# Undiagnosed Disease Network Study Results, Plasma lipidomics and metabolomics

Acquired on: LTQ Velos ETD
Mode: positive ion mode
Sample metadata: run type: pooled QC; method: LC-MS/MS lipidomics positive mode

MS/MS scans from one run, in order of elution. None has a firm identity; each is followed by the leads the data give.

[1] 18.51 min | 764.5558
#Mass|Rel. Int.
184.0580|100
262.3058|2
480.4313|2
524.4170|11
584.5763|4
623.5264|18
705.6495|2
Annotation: Ion formula probably C44H79NO7P+. A better scan would help confirm this.

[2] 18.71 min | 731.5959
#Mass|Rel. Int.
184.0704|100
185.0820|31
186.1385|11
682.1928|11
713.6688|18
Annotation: Ion formula probably C41H82N2O6P+. The selected precursor is its M+2 isotope peak.

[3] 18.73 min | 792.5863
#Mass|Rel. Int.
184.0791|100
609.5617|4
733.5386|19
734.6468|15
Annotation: Ion formula probably C46H83NO7P+. A better scan would help confirm this. Some main peaks are unassigned, so the spectrum may be mixed.

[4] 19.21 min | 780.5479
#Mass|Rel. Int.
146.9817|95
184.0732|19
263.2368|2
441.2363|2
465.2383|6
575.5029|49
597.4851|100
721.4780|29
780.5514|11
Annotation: C42H80NNaO8P+; most likely C42H80NO8P as [M+Na]+. No structure assigned. Likely class: Glycerophospholipids. Estimated probability 0.83.
Assigned peaks: 146.9817: C2H5NaO4P+; 465.2383: C23H39NaO6P+; 575.5029: C37H67O4+; 721.4780: C39H71NaO8P+ (loss of C3H9N); 780.5514: precursor

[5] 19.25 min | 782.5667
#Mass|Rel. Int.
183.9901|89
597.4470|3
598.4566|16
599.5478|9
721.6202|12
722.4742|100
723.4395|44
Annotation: Ion formula probably C44H81NO8P+. Some main peaks are unassigned, so the spectrum may be mixed.

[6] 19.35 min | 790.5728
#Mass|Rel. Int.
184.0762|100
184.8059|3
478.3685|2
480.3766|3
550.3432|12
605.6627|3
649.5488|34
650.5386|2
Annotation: Ion formula probably C46H81NO7P+. Likely class: Glycerophospholipids. Estimated probability 0.76.
Assigned peaks: 184.0762: C12H10NO+; 550.3432: C31H51O6P+•

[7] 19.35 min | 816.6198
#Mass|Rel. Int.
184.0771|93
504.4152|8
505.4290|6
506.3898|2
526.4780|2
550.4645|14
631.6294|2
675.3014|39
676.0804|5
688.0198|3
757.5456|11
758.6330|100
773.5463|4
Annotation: Ion formula probably C44H87N3O8P+. This ion alone may not settle the call.

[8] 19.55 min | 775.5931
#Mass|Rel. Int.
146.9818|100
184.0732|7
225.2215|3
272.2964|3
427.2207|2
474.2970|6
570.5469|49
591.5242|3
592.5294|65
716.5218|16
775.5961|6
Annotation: Ion formula probably C42H84N2O8P+. A better scan would help confirm this. Estimated probability 0.78.
Assigned peaks: 184.0732: C5H15NO4P+; 474.2970: C24H45NO6P+; 570.5469: C35H72NO4+; 592.5294: C37H70NO4+ (loss of C5H14NO4P); 716.5218: C39H75NO8P+ (loss of C3H9N); 775.5961: precursor

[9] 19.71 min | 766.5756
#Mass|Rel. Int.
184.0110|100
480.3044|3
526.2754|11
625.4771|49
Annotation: Ion formula probably C44H81NO7P+. A better scan would help confirm this. Some main peaks are unassigned, so the spectrum may be mixed.

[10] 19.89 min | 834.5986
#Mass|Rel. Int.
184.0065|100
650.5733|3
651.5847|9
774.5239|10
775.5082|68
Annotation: A weak lead: PC 38:3, C46H86NO8P, [M+Na]+. This ion alone may not settle the call. Estimated probability 0.52.
Assigned peaks: 651.5847: C41H80O3P+ (loss of C5H6NNaO5)

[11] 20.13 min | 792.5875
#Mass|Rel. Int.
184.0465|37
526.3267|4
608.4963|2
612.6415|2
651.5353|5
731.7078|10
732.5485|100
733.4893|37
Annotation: Ion formula probably C46H83NO7P+.

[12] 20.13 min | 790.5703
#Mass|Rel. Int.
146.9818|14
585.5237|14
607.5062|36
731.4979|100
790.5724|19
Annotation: C44H82NNaO7P+; most likely C44H82NO7P as [M+Na]+. No structure assigned. Likely class: Glycerophospholipids. Estimated probability 0.77.
Assigned peaks: 146.9818: C2H5NaO4P+; 585.5237: C39H69O3+; 731.4979: C41H73NaO7P+ (loss of C3H9N); 790.5724: precursor

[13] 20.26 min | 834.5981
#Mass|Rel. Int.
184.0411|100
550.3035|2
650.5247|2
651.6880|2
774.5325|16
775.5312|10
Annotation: Ion formula probably C48H85NO8P+. A better scan would help confirm this.

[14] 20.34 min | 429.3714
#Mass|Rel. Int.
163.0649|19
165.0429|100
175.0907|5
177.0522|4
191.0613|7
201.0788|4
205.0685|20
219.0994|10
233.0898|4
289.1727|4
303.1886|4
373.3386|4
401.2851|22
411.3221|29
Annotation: Ion formula C29H49O2+; adduct and structure open. A better scan would help confirm this. Some main peaks are unassigned, so the spectrum may be mixed.

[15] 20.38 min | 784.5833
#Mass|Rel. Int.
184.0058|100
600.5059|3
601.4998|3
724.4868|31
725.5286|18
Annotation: Ion formula probably C44H83NO8P+. A better scan would help confirm this.

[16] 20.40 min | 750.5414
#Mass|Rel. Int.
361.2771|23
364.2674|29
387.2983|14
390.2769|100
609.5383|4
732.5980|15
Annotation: Ion formula probably C43H77NO7P+. Estimated probability 0.79.
Assigned peaks: 361.2771: C26H35N+•; 390.2769: C20H41NO4P+; 609.5383: C38H74O3P+ (loss of C5H3NO4)

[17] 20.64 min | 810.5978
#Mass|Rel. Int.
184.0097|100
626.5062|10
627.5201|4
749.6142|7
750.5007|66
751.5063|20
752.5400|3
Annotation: Ion formula probably C46H85NO8P+. A better scan would help confirm this.

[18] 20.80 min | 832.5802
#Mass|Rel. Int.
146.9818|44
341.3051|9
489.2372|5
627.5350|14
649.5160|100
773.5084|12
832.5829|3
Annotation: A weak lead: PC 38:4, C46H84NO8P, [M+Na]+. Estimated probability 0.50.
Assigned peaks: 146.9818: C2H5NaO4P+; 341.3051: C21H41O3+; 489.2372: C25H39NaO6P+; 627.5350: C41H71O4+; 773.5084: C43H75NaO8P+ (loss of C3H9N); 832.5829: precursor

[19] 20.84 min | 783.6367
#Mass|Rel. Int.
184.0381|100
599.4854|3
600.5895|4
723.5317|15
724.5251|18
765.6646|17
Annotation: Ion formula probably C45H88N2O6P+. A better scan would help confirm this.

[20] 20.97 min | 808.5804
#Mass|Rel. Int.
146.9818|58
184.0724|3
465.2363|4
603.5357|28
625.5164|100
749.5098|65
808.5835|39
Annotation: Ion formula probably C44H84NNaO8P+. Likely class: Glycerophospholipids. Estimated probability 0.64.
Assigned peaks: 146.9818: C2H5NaO4P+; 603.5357: C39H71O4+; 749.5098: C41H75NaO8P+ (loss of C3H9N); 808.5835: precursor

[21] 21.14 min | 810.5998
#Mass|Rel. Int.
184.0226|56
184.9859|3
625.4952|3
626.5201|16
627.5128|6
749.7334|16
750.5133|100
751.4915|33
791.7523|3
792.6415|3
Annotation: Ion formula probably C46H85NO8P+.

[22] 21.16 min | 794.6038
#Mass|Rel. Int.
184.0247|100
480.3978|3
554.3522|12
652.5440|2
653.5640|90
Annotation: Ion formula probably C46H85NO7P+.

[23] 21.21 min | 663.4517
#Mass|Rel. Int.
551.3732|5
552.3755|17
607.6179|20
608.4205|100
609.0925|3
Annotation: Ion formula C42H64O4P+; adduct and structure open. A better scan would help confirm this.

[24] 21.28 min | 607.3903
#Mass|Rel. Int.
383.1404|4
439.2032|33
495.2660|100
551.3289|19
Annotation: C38H56O4P+; most likely C38H55O4P as [M+H]+. No structure assigned. Likely class: Organic phosphoric acids and derivatives. Estimated probability 0.88.
Chance of each structure for C38H55O4P [M+H]+: CC(C)(C)c1ccc(OP(=O)(Oc2ccc(C(C)(C)C)cc2C(C)(C)C)Oc2ccc(C(C)(C)C)cc2C(C)(C)C)cc1 (in silico) (0.16); (2-tert-butylphenyl) bis(2,4-ditert-butylphenyl) phosphate, CC(C)(C)c1ccc(OP(=O)(Oc2ccccc2C(C)(C)C)Oc2ccc(C(C)(C)C)cc2C(C)(C)C)c(C(C)(C)C)c1 (0.04); other (0.80)
Assigned peaks: 383.1404: C22H24O4P+; 439.2032: C26H32O4P+ (loss of C12H24); 495.2660: C30H40O4P+ (loss of C8H16); 551.3289: C34H48O4P+ (loss of C4H8)

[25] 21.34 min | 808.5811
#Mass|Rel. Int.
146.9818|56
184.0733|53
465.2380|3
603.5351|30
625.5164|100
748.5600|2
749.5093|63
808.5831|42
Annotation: Ion formula probably C44H84NNaO8P+. Likely class: Glycerophospholipids. Estimated probability 0.77.
Assigned peaks: 146.9818: C2H5NaO4P+; 603.5351: C39H71O4+; 749.5093: C41H75NaO8P+ (loss of C3H9N); 808.5831: precursor

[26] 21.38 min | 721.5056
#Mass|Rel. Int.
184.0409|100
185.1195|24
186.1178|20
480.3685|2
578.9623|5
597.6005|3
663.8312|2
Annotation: Ion formula probably C38H73O12+. A better scan would help confirm this.

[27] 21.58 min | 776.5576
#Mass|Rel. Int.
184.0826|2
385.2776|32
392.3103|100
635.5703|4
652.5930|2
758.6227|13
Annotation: Ion formula probably C45H79NO7P+. A better scan would help confirm this.

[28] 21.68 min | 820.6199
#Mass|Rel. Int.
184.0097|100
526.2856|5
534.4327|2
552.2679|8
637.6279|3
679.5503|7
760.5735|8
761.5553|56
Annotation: Ion formula probably C48H87NO7P+. A better scan would help confirm this. Some main peaks are unassigned, so the spectrum may be mixed.

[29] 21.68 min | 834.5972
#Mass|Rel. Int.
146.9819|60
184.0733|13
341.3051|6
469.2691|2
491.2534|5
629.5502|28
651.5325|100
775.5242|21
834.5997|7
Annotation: Ion formula probably C46H86NNaO8P+. Likely class: Glycerophospholipids. Estimated probability 0.59.
Assigned peaks: 146.9819: C2H5NaO4P+; 341.3051: C21H41O3+; 491.2534: C25H41NaO6P+; 629.5502: C41H73O4+; 775.5242: C43H77NaO8P+ (loss of C3H9N); 834.5997: precursor
